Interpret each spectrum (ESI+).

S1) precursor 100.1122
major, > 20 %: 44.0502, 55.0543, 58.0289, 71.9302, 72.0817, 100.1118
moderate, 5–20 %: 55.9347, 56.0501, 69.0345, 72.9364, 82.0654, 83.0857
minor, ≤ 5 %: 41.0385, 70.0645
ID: Ion formula probably C6H14N+. The call may need more than this one scan. Estimated probability 0.84.
Fragment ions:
  m/z 100.1118 precursor
  m/z 83.0857 C6H11+ loss of NH3
  m/z 70.0645 C4H8N+ loss of C2H6
  m/z 56.0501 C3H6N+ loss of C3H8
  m/z 55.0543 C4H7+ loss of C2H7N
  m/z 44.0502 C2H6N+ loss of C4H8
Candidates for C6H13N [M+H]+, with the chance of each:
  9% CC1CCCCN1
  5% Cyclohexylamine, NC1CCCCC1
  86% not listed

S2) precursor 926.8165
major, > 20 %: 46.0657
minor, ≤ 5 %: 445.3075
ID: Ion formula probably C59H108NO6+. Estimated probability 0.89.

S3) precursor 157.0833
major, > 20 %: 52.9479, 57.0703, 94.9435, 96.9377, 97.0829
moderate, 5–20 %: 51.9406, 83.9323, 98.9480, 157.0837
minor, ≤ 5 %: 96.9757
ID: Reads as inorganic or metal-containing ion. Estimated probability 0.80.

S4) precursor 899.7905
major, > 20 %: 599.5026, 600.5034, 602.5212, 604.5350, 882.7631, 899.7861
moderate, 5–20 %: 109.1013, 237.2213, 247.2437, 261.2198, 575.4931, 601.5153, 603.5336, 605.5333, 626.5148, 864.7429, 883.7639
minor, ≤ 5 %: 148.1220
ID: Ion formula C57H104NO6+; adduct and structure open. What was isolated is the M+1 isotope of that ion.

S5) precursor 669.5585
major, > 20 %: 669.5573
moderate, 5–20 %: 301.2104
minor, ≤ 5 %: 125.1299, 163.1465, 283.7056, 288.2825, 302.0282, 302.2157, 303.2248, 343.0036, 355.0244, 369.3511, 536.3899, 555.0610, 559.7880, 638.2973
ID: Ion formula probably C45H74NaO2+.

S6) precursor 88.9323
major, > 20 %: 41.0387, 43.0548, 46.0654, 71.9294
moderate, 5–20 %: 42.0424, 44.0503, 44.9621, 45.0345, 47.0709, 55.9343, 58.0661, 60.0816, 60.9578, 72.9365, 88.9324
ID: Probably not a sample metabolite as such: iron adduct ion, FeHO2+. Estimated probability 0.97.

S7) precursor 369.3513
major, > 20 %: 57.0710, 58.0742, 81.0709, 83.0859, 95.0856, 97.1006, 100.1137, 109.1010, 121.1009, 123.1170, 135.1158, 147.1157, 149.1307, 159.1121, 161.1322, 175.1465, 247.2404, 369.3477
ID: Low-mass fragments fit 161.1322 C12H17+, 147.1157 C11H15+, 135.1158 C10H15+, 123.1170 C9H15+, 121.1009 C9H13+, 109.1010 C8H13+, 97.1006 C7H13+, 95.0856 C7H11+, 83.0859 C6H11+. No formula scored well. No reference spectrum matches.

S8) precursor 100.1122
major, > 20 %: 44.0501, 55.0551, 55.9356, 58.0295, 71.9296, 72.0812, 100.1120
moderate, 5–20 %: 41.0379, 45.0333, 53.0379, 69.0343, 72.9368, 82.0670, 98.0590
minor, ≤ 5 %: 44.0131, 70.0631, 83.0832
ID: Ion formula probably C6H14N+. The call may need more than this one scan. Estimated probability 0.84.
Fragment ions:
  m/z 100.1120 precursor
  m/z 72.0812 C4H10N+ loss of C2H4
  m/z 55.0551 C4H7+ loss of C2H7N
  m/z 53.0379 C4H5+ loss of C2H9N
  m/z 44.0501 C2H6N+ loss of C4H8
  m/z 41.0379 C3H5+ loss of C3H9N
Candidates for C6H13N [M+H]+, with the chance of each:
  9% CC1CCCCN1
  5% Cyclohexylamine, NC1CCCCC1
  86% not listed

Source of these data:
Species: Homo sapiens
Instrument: 6545 Q-TOF LC/MS
Study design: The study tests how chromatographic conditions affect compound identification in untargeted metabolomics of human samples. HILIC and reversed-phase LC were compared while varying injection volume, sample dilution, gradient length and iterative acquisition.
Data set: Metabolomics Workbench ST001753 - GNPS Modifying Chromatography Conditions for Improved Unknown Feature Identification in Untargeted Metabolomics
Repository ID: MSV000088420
